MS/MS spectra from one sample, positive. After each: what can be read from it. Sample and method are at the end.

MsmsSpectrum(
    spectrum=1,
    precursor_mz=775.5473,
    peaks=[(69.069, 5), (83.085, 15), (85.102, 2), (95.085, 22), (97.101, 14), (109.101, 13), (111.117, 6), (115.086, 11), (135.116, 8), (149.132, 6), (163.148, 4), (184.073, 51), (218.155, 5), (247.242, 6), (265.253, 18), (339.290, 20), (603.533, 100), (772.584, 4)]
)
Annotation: By mass alone: 135.116 C10H15+, 115.086 C5H11N2O+, 111.117 C8H15+, 109.101 C8H13+, 97.101 C7H13+, 95.085 C7H11+, 83.085 C6H11+. RT = 1298 s

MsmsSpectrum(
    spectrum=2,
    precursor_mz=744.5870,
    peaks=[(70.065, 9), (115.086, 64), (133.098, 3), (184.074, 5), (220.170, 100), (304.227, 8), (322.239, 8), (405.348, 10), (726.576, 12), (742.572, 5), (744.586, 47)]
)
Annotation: Losses from the precursor: H2O to 726.576. By mass alone: 115.086 C5H11N2O+, 70.065 C4H8N+. Formula candidates: C44H78N3O6+ (score 0.31, explains 100%). RT = 1299 s

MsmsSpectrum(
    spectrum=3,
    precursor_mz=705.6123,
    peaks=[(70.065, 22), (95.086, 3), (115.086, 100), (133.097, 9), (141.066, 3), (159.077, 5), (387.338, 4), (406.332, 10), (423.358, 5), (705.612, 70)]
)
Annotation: C43H81N2O5+; most likely C43H80N2O5 as [M+H]+. No structure assigned. RT = 1299 s.
Structure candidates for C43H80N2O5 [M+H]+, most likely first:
- CCCCCCCCC=CCCCCCCCC(=O)OC(C=CCCCCCCCC)CCCCCCCCC(=O)NC(CCCN)C(=O)O 17%
- CCCCCCCCC=CCCCCCCCC(=O)OC(CCCCCCCC=CCCCCCCCC)CC(=O)NC(CCCN)C(=O)O (in silico) 8%
- CCCCCCC=CCC=CCCCCCCCCCC(=O)OC(CCCCCCCC)CCCCCCCC(=O)NC(CCCN)C(=O)O 4%
- something else 71%
Peak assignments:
- 705.612 = precursor
- 423.358 = C25H47N2O3+
- 406.332 = C25H44NO3+
- 387.338 = C25H43N2O+
- 159.077 = C6H11N2O3+
- 133.097 = C5H13N2O2+
- 115.086 = C5H11N2O+
- 70.065 = C4H8N+

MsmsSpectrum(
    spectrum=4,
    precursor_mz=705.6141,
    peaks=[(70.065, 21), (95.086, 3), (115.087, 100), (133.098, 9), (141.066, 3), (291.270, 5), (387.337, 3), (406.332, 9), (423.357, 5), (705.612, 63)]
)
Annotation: C43H81N2O5+; most likely C43H80N2O5 as [M+H]+. No structure assigned. RT = 1300 s.
Structure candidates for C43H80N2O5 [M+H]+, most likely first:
- CCCCCCCCC=CCCCCCCCC(=O)OC(C=CCCCCCCCC)CCCCCCCCC(=O)NC(CCCN)C(=O)O 17%
- CCCCCCCCC=CCCCCCCCC(=O)OC(CCCCCCCC=CCCCCCCCC)CC(=O)NC(CCCN)C(=O)O (in silico) 8%
- CCCCCCC=CCC=CCCCCCCCCCC(=O)OC(CCCCCCCC)CCCCCCCC(=O)NC(CCCN)C(=O)O 4%
- something else 71%
Peak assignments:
- 705.612 = precursor
- 423.357 = C25H47N2O3+
- 406.332 = C25H44NO3+
- 291.270 = C20H35O+
- 133.098 = C5H13N2O2+
- 115.087 = C5H11N2O+
- 70.065 = C4H8N+

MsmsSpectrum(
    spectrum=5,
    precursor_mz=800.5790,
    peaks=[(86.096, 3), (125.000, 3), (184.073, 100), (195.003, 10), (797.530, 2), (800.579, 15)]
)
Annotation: Ion formula probably C44H83NO9P+. Class: Glycerophospholipids. RT = 1301 s.
Peak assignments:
- 800.579 = precursor
- 184.073 = C5H15NO4P+

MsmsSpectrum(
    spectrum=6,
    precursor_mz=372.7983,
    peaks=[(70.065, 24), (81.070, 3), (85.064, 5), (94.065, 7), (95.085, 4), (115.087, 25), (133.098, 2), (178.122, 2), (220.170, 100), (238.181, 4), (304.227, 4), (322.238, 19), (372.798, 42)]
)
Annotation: By mass alone: 115.087 C5H11N2O+, 94.065 C6H8N+, 70.065 C4H8N+. RT = 1309 s

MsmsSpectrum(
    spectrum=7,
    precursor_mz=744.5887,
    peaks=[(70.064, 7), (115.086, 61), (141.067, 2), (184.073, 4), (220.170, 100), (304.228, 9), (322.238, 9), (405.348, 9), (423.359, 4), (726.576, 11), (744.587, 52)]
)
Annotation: Losses from the precursor: H2O to 726.576. By mass alone: 115.086 C5H11N2O+, 70.064 C4H8N+. Formula candidates: C44H78N3O6+ (score 0.23, explains 96%). RT = 1309 s

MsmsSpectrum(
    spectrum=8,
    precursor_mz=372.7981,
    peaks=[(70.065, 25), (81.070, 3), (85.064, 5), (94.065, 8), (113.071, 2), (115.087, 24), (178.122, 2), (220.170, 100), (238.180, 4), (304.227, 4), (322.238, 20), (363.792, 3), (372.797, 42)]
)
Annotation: By mass alone: 115.087 C5H11N2O+, 94.065 C6H8N+, 70.065 C4H8N+. RT = 1310 s

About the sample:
Species: Thalassobius
Mass spectrometer: impact II
Strain: Cn-5-15
Extract: Lyophilized
Medium: agar
Data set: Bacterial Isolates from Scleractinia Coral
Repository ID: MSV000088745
